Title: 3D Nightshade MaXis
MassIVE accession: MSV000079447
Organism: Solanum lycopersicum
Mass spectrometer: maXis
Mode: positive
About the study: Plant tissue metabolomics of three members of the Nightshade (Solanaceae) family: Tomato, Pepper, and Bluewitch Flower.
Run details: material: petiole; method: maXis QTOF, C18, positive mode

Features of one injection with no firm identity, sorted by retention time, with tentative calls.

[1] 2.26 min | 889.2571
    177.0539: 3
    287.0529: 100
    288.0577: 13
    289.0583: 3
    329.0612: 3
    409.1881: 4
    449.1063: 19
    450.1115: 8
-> [M+H]+ of C38H48O24; a weak lead is CC1OC(OCC2OC(Oc3c(-c4ccc(O)cc4)oc4cc(OC5OC(CO)C(O)C(O)C5O)cc(O)c4c3=O)C(OC3OCC(O)C(O)C3O)C(O)C2O)C(O)C(O)C1O or something close to it. Likely class: Flavonoids.
Fragment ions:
m/z 287.0529 C15H11O6+
m/z 449.1063 C21H21O11+

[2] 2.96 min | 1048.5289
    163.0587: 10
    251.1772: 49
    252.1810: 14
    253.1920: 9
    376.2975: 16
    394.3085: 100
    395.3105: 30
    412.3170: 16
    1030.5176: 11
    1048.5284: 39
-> Likely formula C50H81NO22 ([M+H]+, ion C50H82NO22+). Likely class: Steroids and steroid derivatives.
Fragment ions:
m/z 163.0587 C6H11O5+
m/z 251.1772 C19H23+
m/z 253.1920 C19H25+
m/z 376.2975 C27H38N+
m/z 394.3085 C27H40NO+
m/z 412.3170 C27H42NO2+
m/z 1030.5176 C50H80NO21+ (loss of H2O)
m/z 1048.5284 C50H82NO22+ precursor

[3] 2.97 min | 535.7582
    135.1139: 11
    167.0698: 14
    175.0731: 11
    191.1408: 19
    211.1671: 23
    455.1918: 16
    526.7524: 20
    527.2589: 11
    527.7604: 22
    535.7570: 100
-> Formula: undetermined. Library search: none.

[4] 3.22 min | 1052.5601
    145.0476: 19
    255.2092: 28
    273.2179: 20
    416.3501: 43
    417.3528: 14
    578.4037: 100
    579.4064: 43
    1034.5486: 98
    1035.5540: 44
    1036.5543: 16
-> Ion formula C50H86NO22+; adduct and structure open.
Fragment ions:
m/z 145.0476 C6H9O4+
m/z 255.2092 C19H27+
m/z 273.2179 C19H29O+
m/z 416.3501 C27H46NO2+
m/z 1034.5486 C50H84NO21+ (loss of H2O)

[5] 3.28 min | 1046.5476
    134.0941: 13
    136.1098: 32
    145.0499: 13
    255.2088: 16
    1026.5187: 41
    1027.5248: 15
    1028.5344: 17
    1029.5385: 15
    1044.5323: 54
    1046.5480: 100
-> Tentative composition C51H84NO21+. A better scan would help confirm this.
Fragment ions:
m/z 255.2088 C19H27+
m/z 1028.5344 C51H82NO20+ (loss of H2O)
m/z 1029.5385 C51H83NO20+•
m/z 1046.5480 C51H84NO21+ precursor

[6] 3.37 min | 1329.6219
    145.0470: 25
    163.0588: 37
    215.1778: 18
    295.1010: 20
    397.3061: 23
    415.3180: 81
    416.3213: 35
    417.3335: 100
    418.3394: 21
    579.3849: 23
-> Tentative composition C61H101O31+.
Fragment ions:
m/z 163.0588 C6H11O5+
m/z 215.1778 C16H23+
m/z 295.1010 C11H19O9+
m/z 397.3061 C27H41O2+
m/z 415.3180 C27H43O3+
m/z 417.3335 C27H45O3+

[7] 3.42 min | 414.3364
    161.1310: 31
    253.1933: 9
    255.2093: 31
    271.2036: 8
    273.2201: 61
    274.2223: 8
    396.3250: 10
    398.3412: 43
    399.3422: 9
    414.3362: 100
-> [M+H]+ of C27H43NO2; best candidate, uncertain: Solasodine, CC1CCC2(NC1)OC1CC3C4CC=C5CC(O)CCC5(C)C4CCC3(C)C1C2C. Likely class: Steroids and steroid derivatives.
Fragment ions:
m/z 161.1310 C12H17+
m/z 253.1933 C19H25+ (loss of C8H19NO2)
m/z 255.2093 C19H27+ (loss of C8H17NO2)
m/z 271.2036 C19H27O+ (loss of C8H17NO)
m/z 273.2201 C19H29O+ (loss of C8H15NO)
m/z 396.3250 C27H42NO+ (loss of H2O)
m/z 414.3362 C27H44NO2+ precursor
Possible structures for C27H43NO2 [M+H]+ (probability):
Solasodine, CC1CCC2(NC1)OC1CC3C4CC=C5CC(O)CCC5(C)C4CCC3(C)C1C2C 0.60
CC1CCC2(NC1)OC1CC3C4CCC5CCC=C(O)C5(C)C4CCC3(C)C1C2C 0.03
other 0.37

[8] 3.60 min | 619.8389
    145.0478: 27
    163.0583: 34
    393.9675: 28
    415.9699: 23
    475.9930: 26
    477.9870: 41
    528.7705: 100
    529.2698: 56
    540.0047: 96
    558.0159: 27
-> Neutral losses: C3H9NO2 to 528.7705. Formula: undetermined. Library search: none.

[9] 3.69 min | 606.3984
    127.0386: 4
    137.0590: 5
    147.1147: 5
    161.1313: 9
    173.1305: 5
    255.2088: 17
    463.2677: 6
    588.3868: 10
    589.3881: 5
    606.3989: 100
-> Likely formula C34H55NO8 ([M+H]+, ion C34H56NO8+).
Fragment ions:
m/z 127.0386 C6H7O3+
m/z 137.0590 C8H9O2+
m/z 147.1147 C11H15+
m/z 161.1313 C12H17+
m/z 173.1305 C13H17+
m/z 255.2088 C19H27+
m/z 463.2677 C26H39O7+ (loss of C8H17NO)
m/z 588.3868 C34H54NO7+ (loss of H2O)
m/z 606.3989 C34H56NO8+ precursor
Possible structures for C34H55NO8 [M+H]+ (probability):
COC(=O)C1OC(OC2CCC3(C)C(CCC4C3CCC3(C)C4CC4OC5(CCC(C)CN5)C(C)C43)C2)C(O)C(O)C1O (in silico) 0.13
other 0.87

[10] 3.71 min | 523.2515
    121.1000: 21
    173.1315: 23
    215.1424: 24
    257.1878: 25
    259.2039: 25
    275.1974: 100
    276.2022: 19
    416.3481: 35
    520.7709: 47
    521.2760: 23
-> Tentative composition C27H39O10+.
Fragment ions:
m/z 121.1000 C9H13+
m/z 173.1315 C13H17+
m/z 215.1424 C15H19O+
m/z 257.1878 C18H25O+
m/z 259.2039 C18H27O+
m/z 275.1974 C18H27O2+
Possible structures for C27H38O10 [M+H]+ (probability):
CC(C=CC1=C(C)C(=O)CCC1(C)C)=CC=CC(C)OC1OC(COC(=O)CC(=O)O)C(O)C(O)C1O (in silico) 0.12
other 0.88

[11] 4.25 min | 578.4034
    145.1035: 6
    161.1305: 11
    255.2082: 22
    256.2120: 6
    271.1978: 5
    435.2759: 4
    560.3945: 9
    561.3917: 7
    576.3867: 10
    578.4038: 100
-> [M+H]+ of C33H55NO7; a weak lead is CC1CCC2(NC1)OC1CC3C4CCC5CC(OC6OC(CO)C(O)C(O)C6O)CCC5(C)C4CCC3(C)C1C2C or something close to it.

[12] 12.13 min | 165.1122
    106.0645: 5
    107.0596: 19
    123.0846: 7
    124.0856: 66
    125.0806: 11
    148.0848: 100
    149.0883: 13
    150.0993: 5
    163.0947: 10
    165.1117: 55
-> Tentative composition C8H13N4+. A better scan would help confirm this.
Fragment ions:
m/z 106.0645 C7H8N+ (loss of CH5N3)
m/z 107.0596 C6H7N2+ (loss of C2H6N2)
m/z 124.0856 C6H10N3+ (loss of C2H3N)
m/z 125.0806 C5H9N4+ (loss of C3H4)
m/z 148.0848 C8H10N3+ (loss of NH3)
m/z 165.1117 C8H13N4+ precursor

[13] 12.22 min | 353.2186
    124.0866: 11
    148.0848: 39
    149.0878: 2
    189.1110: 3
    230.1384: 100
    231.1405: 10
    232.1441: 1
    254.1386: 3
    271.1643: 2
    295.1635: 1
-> Likely magnesium adduct ion: MgC13H35N3O4S+. A better scan would help confirm this.
